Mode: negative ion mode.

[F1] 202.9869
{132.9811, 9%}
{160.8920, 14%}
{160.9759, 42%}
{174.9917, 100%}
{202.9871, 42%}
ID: Ranked ion formulas (unconfirmed): C5H4N2O5P- 0.61. If C5H4N2O5P-: peaks explained: 174.9917 C4H4N2O4P-, 160.9759 C3H2N2O4P-, 132.9811 C2H2N2O3P-. Losses from the precursor: CO to 174.9917, C2H2O to 160.9759. Elutes at 607 s. CE 30.

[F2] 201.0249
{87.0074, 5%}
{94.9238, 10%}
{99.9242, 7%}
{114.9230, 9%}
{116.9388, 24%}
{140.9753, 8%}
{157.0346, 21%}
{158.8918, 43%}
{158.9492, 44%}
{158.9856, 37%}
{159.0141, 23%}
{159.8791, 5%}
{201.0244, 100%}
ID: Likely inorganic or metal-containing ion. Elutes at 605 s. CE 30.

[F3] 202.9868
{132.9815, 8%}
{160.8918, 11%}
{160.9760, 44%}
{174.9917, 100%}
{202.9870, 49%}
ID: Ranked ion formulas (unconfirmed): C5H4N2O5P- 0.54. If C5H4N2O5P-: main product ions: 174.9917 C4H4N2O4P-, 160.9760 C3H2N2O4P-, 132.9815 C2H2N2O3P-. Losses from the precursor: CO to 174.9917, C2H2O to 160.9760. Elutes at 601 s. CE 30.

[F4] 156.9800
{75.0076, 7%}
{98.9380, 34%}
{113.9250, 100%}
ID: Likely inorganic or metal-containing ion. The spectrum may be mixed. Elutes at 604 s. CE 30.

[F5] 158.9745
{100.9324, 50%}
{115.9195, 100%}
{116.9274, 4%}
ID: Likely inorganic or metal-containing ion. Elutes at 606 s. CE 30.

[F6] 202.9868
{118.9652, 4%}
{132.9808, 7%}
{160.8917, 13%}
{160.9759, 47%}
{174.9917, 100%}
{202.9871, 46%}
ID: Ranked ion formulas (unconfirmed): C5H4N2O5P- 0.71. If C5H4N2O5P-: fragment formulas: 174.9917 C4H4N2O4P-, 160.9759 C3H2N2O4P-, 132.9808 C2H2N2O3P-. Losses from the precursor: CO to 174.9917, C2H2O to 160.9759. Elutes at 604 s. CE 30.

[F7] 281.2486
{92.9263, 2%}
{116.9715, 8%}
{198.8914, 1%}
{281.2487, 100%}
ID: Likely inorganic or metal-containing ion. This scan alone may not settle the call. Elutes at 601 s. CE 30.

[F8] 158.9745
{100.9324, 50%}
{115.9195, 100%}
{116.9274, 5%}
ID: Likely inorganic or metal-containing ion. Elutes at 601 s. CE 30.

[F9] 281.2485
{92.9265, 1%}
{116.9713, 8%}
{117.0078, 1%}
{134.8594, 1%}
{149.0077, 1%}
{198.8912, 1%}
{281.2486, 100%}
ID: Likely inorganic or metal-containing ion. Elutes at 606 s. CE 30.

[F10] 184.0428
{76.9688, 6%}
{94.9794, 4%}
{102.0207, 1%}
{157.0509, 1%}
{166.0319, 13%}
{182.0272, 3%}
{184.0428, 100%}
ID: Losses from the precursor: H2O to 166.0319. Elutes at 601 s. CE 30.

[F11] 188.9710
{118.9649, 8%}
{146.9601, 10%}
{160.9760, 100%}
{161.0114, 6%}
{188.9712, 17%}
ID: Likely inorganic or metal-containing ion. Elutes at 606 s. CE 30.

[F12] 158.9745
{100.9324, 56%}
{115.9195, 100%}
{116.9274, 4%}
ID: Likely inorganic or metal-containing ion. Elutes at 604 s. CE 30.

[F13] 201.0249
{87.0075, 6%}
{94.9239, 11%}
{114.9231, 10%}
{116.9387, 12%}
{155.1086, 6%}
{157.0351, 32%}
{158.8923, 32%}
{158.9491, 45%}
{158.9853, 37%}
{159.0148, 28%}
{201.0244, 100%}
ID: Likely inorganic or metal-containing ion. Elutes at 602 s. CE 30.

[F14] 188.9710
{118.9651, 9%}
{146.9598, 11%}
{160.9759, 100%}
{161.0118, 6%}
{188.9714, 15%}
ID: Likely inorganic or metal-containing ion. Elutes at 603 s. CE 30.

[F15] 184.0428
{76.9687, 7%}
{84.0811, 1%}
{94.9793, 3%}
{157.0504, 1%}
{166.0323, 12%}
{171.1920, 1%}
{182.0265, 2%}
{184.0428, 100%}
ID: Losses from the precursor: H2O to 166.0323. Elutes at 603 s. CE 30.

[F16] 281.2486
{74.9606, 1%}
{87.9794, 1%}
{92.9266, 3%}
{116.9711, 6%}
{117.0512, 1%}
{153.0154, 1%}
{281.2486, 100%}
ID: Likely inorganic or metal-containing ion. This scan alone may not settle the call. Elutes at 603 s. CE 30.

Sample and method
Organism or sample type: Homo sapiens
Mass spectrometer: Thermo Q Exactive HF hybrid Orbitrap
Time: 6 days
Treatment: fatty acid supplementation
Method: reversed phase C18, negative mode
Genotype: HADHA mutant
Material: iPSC-derived cardiomyocytes
Mass range: lowmz
Title: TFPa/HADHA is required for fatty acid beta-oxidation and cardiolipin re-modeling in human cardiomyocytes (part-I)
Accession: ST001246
